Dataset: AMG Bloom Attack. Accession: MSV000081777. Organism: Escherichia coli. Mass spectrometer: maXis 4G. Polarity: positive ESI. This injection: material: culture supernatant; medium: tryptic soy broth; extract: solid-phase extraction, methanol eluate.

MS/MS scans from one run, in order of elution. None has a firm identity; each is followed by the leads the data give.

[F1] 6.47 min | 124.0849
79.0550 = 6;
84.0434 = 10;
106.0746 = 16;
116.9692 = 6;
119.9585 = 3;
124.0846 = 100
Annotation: Mass differences fit H2O to 106.0746.

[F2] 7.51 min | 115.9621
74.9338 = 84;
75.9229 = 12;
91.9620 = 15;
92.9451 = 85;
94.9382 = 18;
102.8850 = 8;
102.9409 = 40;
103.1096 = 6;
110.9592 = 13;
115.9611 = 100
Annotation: Reads as inorganic or metal-containing ion.

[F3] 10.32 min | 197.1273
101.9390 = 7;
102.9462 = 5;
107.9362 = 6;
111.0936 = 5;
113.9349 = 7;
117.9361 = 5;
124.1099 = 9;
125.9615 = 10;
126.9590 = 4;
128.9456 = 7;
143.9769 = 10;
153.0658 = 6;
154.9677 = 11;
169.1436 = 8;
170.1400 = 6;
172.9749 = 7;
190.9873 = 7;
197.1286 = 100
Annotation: Ion formula probably C10H17N2O2+. This scan alone may not settle the call.

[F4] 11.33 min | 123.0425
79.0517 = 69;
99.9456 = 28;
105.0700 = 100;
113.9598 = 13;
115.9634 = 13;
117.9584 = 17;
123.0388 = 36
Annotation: Mass differences fit CO2 to 79.0517.

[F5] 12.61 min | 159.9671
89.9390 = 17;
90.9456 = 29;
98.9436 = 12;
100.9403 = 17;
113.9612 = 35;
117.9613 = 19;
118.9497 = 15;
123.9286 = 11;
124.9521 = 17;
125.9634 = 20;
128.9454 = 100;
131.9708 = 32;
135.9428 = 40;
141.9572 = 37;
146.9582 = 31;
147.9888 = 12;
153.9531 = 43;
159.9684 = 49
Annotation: Reads as inorganic or metal-containing ion. This scan alone may not settle the call.

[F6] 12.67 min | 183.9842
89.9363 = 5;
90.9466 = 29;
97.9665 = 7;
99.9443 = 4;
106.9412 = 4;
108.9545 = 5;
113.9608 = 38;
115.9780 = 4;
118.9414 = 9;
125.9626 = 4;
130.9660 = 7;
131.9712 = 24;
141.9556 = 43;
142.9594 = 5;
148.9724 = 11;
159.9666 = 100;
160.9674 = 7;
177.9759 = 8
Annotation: Reads as inorganic or metal-containing ion.
